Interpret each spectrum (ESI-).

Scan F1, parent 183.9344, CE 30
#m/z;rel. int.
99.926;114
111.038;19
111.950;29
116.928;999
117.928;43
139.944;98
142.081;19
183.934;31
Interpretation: Reads as inorganic or metal-containing ion. (p = 0.80). tR 811 s.

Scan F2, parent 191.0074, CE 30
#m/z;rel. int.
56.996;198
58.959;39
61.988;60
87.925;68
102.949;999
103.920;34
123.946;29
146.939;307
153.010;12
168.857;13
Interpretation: The ion is C6H4N2NaO4-. Another ion of the same compound would help confirm this. Some main peaks are unassigned, so the spectrum may be mixed. The spectrum may be mixed. tR 816 s.

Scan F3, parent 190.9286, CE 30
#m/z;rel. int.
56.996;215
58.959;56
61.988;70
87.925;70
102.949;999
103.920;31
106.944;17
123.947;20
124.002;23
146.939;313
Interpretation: Reads as inorganic or metal-containing ion. (p = 0.80). tR 824 s.

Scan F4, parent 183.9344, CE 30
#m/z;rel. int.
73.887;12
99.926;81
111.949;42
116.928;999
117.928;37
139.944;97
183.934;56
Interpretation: Reads as inorganic or metal-containing ion. (p = 0.80). tR 827 s.

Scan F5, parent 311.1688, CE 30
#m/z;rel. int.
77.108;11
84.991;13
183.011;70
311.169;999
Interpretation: C17H27O3S-; most likely C17H28O3S as [M-H]-. No structure assigned. (p = 0.78). tR 827 s.
Structure candidates for C17H28O3S [M-H]-, most likely first: C11-LAS, CCCCCCC(CCCC)c1ccc(S(=O)(=O)O)cc1: 30%; 4-undecan-3-ylbenzenesulfonic acid, CCCCCCCCC(CC)c1ccc(S(=O)(=O)O)cc1: 9%; 4-undecylbenzenesulfonic acid, CCCCCCCCCCCc1ccc(S(=O)(=O)O)cc1: 3%; none of these: 58%
Peak assignments: 311.169 = precursor; 183.011 = C8H7O3S-

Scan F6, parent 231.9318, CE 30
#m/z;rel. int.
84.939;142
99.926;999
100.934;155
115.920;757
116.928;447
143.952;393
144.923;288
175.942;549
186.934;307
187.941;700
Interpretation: Reads as inorganic or metal-containing ion. (p = 0.80). tR 828 s.

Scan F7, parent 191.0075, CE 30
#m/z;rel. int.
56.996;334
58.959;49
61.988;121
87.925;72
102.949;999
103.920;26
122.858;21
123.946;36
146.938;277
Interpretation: Ion formula probably C6H4N2NaO4-. Another ion of the same compound would help confirm this. Some main peaks are unassigned, so the spectrum may be mixed. tR 831 s.

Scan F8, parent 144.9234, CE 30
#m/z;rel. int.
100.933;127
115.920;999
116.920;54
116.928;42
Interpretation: Reads as inorganic or metal-containing ion. (p = 0.80). tR 835 s.

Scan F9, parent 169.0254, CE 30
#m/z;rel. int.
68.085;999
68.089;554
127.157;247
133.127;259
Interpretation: Ion formula probably C6H5N2O4-. Some main peaks are unassigned, so the spectrum may be mixed. tR 838 s.

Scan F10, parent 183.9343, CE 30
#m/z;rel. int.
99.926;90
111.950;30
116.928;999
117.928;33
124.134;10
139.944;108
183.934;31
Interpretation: Reads as inorganic or metal-containing ion. (p = 0.80). tR 842 s.

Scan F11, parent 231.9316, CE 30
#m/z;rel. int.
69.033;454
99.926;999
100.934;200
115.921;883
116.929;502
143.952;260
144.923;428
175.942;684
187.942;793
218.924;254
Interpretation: Reads as inorganic or metal-containing ion. (p = 0.80). tR 843 s.

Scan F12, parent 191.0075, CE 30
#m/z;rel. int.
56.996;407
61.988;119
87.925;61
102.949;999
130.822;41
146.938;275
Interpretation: Ion formula probably C6H4N2NaO4-. Another ion of the same compound would help confirm this. Some main peaks are unassigned, so the spectrum may be mixed. tR 846 s.

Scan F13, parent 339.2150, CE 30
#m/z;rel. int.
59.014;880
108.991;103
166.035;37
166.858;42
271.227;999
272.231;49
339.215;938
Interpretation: Tentatively 3-Hydroxyhexadecanoic acid, CCCCCCCCCCCCCC(O)CC(=O)O or a related isomer (C16H32O3, [M-H+HCOONa]-). Likely class: Fatty Acyls. Another ion of the same compound would help confirm this. (p = 0.52). tR 847 s.
Peak assignments: 339.215 = precursor; 271.227 = C16H31O3-; 108.991 = C3H2NaO3-; 59.014 = C2H3O2-

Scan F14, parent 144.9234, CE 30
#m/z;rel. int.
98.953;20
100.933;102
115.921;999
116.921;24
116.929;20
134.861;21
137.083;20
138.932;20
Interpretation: Probably not a sample metabolite as such: iron adduct ion, FeC2HO4-. This scan alone may not settle the call. (p = 0.94). tR 850 s.

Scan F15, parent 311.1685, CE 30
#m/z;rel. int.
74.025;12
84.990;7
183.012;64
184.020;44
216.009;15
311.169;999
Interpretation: C17H27O3S-; most likely C17H28O3S as [M-H]-. No structure assigned. Likely class: Benzene and substituted derivatives. (p = 0.73). tR 857 s.
Structure candidates for C17H28O3S [M-H]-, most likely first: 4-undecylbenzenesulfonic acid, CCCCCCCCCCCc1ccc(S(=O)(=O)O)cc1: 27%; 4-undecan-2-ylbenzenesulfonic acid, CCCCCCCCCC(C)c1ccc(S(=O)(=O)O)cc1: 9%; 4-undecan-3-ylbenzenesulfonic acid, CCCCCCCCC(CC)c1ccc(S(=O)(=O)O)cc1: 9%; C11-LAS, CCCCCCC(CCCC)c1ccc(S(=O)(=O)O)cc1: 4%; none of these: 51%
Peak assignments: 311.169 = precursor; 184.020 = C8H8O3S-•; 183.012 = C8H7O3S-

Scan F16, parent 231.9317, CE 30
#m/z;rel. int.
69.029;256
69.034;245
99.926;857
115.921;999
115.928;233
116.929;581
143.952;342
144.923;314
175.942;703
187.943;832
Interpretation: Reads as inorganic or metal-containing ion. (p = 0.80). tR 860 s.

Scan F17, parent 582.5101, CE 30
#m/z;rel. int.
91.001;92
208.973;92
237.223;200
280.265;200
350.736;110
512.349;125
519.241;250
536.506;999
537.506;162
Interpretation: The ion is C35H68NO5-. Likely class: Sphingolipids. This scan alone may not settle the call. (p = 0.97). tR 860 s.
Peak assignments: 536.506 = C34H66NO3-; 280.265 = C18H34NO-; 237.223 = C16H29O-

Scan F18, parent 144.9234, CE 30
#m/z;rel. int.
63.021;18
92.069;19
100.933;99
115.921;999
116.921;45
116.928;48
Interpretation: Reads as inorganic or metal-containing ion. This scan alone may not settle the call. (p = 0.77). tR 865 s.

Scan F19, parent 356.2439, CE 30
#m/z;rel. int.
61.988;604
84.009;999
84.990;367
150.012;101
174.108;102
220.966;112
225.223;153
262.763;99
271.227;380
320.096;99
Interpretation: Ranked ion formulas (unconfirmed): C19H34NO5- 0.79. Assuming C19H34NO5-: fragment formulas: 271.227 C16H31O3-, 225.223 C15H29O-, 84.009 C3H2NO2-. tR 867 s.

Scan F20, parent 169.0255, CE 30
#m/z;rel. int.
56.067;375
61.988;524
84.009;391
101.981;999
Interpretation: Ion formula probably C6H5N2O4-. Some main peaks are unassigned, so the spectrum may be mixed. tR 868 s.

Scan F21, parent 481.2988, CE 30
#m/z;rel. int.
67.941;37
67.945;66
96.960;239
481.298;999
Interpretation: C27H45O5S-; most likely C27H46O5S as [M-H]-. No structure assigned. Likely class: Steroids and steroid derivatives. (p = 0.74). tR 869 s.
Structure candidates for C27H46O5S [M-H]-, most likely first: larsucosterol, CC(CCCC(C)(C)O)C1CCC2C3CC=C4CC(OS(=O)(=O)O)CCC4(C)C3CCC12C: 16%; hydroxycholesterol 24-sulfate, CC(C)C(CCC(C)C1CCC2C3CC=C4CC(O)CCC4(C)C3CCC12C)OS(=O)(=O)O: 6%; hydroxycholesterol 3-sulfate, CC(C)C(O)CCC(C)C1CCC2C3CC=C4CC(OS(=O)(=O)O)CCC4(C)C3CCC12C: 6%; none of these: 72%
Peak assignments: 481.298 = precursor; 96.960 = HO4S-

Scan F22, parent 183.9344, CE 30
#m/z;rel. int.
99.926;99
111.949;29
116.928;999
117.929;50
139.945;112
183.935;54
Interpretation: Reads as inorganic or metal-containing ion. (p = 0.80). tR 874 s.

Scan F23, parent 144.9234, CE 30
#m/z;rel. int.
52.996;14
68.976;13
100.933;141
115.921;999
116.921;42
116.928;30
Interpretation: Reads as inorganic or metal-containing ion. (p = 0.80). tR 881 s.

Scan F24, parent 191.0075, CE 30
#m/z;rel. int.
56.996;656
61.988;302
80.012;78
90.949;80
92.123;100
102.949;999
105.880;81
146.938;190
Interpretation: Ion formula probably C6H4N2NaO4-. Another ion of the same compound would help confirm this. Some main peaks are unassigned, so the spectrum may be mixed. tR 882 s.

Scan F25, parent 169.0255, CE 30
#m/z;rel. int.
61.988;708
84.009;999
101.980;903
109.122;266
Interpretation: Ion formula probably C6H5N2O4-. (p = 0.78). tR 884 s.
Peak assignments: 84.009 = C3H2NO2-

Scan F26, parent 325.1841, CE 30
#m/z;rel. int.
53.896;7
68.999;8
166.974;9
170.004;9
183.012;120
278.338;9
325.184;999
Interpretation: Tentatively Dodecylbenzenesulfonic acid, CCCCCCCCCCCCc1ccc(S(=O)(=O)O)cc1 or a related isomer (C18H30O3S, [M-H]-). Likely class: Benzene and substituted derivatives. (p = 0.61). tR 888 s.
Structure candidates for C18H30O3S [M-H]-, most likely first: Dodecylbenzenesulfonic acid, CCCCCCCCCCCCc1ccc(S(=O)(=O)O)cc1: 61%; 4-dodecan-3-ylbenzenesulfonic acid, CCCCCCCCCC(CC)c1ccc(S(=O)(=O)O)cc1: 3%; none of these: 36%
Peak assignments: 325.184 = precursor; 183.012 = C8H7O3S-

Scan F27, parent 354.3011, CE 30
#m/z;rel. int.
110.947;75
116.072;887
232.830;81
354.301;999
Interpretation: C21H40NO3-; most likely C21H41NO3 as [M-H]-. No structure assigned. (p = 0.71). tR 894 s.
Structure candidates for C21H41NO3 [M-H]-, most likely first: N-Palmitoyl valine, CCCCCCCCCCCCCCCC(=O)NC(C(=O)O)C(C)C: 28%; 2-amino-3-hydroxy-2-propyloctadec-4-enoic acid, CCCCCCCCCCCCCC=CC(O)C(N)(CCC)C(=O)O: 5%; none of these: 67%
Peak assignments: 354.301 = precursor; 116.072 = C5H10NO2-

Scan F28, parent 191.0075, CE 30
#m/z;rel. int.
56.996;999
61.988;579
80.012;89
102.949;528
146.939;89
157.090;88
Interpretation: Ion formula probably C6H4N2NaO4-. Another ion of the same compound would help confirm this. tR 897 s.

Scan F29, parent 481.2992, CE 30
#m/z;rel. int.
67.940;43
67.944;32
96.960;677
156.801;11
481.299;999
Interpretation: C27H45O5S-; most likely C27H46O5S as [M-H]-. No structure assigned. Likely class: Steroids and steroid derivatives. (p = 0.74). tR 900 s.
Structure candidates for C27H46O5S [M-H]-, most likely first: larsucosterol, CC(CCCC(C)(C)O)C1CCC2C3CC=C4CC(OS(=O)(=O)O)CCC4(C)C3CCC12C: 16%; hydroxycholesterol 24-sulfate, CC(C)C(CCC(C)C1CCC2C3CC=C4CC(O)CCC4(C)C3CCC12C)OS(=O)(=O)O: 6%; hydroxycholesterol 3-sulfate, CC(C)C(O)CCC(C)C1CCC2C3CC=C4CC(OS(=O)(=O)O)CCC4(C)C3CCC12C: 6%; none of these: 72%
Peak assignments: 481.299 = precursor; 96.960 = HO4S-

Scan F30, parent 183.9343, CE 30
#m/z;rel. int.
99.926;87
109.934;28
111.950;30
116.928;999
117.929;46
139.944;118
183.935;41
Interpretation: Reads as inorganic or metal-containing ion. (p = 0.80). tR 905 s.

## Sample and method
MS platform: Thermo Scientific Q Exactive Plus
